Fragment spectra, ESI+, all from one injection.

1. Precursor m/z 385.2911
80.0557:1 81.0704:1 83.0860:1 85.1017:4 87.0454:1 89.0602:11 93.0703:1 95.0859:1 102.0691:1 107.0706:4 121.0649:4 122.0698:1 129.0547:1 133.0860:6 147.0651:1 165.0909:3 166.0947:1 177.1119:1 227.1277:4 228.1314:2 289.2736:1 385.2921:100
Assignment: [M+Na]+ of C20H42O5; a weak lead is 3,6,9,12-Tetraoxatetracosan-1-ol, CCCCCCCCCCCCOCCOCCOCCOCCO or something close to it. Likely class: Organooxygen compounds. Another ion of the same compound would help confirm this. Eluted at 335 s.
Peaks: 81.0704 C6H9+; 83.0860 C6H11+; 85.1017 C6H13+; 93.0703 C7H9+; 95.0859 C7H11+; 107.0706 C4H11O3+; 121.0649 C8H9O+; 129.0547 C6H9O3+; 147.0651 C6H11O4+; 289.2736 C17H37O3+ (C3H5NaO2 lost); 385.2921 C20H42NaO5+ precursor

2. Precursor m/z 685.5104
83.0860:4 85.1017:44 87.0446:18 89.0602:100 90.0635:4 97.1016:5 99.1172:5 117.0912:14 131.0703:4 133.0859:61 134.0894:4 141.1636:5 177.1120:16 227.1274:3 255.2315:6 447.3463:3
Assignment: Best ion formula, uncertain: C35H73O12+. Another ion of the same compound would help confirm this. Eluted at 335 s.
Peaks: 83.0860 C6H11+; 85.1017 C6H13+; 87.0446 C4H7O2+; 89.0602 C4H9O2+; 97.1016 C7H13+; 99.1172 C7H15+; 117.0912 C6H13O2+; 131.0703 C6H11O3+; 141.1636 C10H21+; 177.1120 C8H17O4+; 255.2315 C16H31O2+

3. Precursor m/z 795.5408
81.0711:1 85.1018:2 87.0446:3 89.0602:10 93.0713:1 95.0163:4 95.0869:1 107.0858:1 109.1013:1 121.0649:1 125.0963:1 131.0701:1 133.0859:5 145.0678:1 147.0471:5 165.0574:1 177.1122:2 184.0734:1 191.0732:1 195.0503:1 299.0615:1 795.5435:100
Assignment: Best ion formula, uncertain: C39H80NaO14+. Another ion of the same compound would help confirm this. Eluted at 336 s.
Peaks: 85.1018 C6H13+; 87.0446 C4H7O2+; 89.0602 C4H9O2+; 107.0858 C8H11+; 109.1013 C8H13+; 121.0649 C8H9O+; 125.0963 C8H13O+; 131.0701 C6H11O3+; 177.1122 C8H17O4+; 184.0734 C9H12O4+•; 195.0503 C6H11O7+; 299.0615 C9H15O11+; 795.5435 C39H80NaO14+ precursor

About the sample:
Listed for the study as a whole: Homo sapiens, environmental samples
Mass spectrometer: Orbitrap (Q-Exactive)
Preparation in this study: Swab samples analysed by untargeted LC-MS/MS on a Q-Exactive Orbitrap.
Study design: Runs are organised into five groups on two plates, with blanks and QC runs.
Material: swab
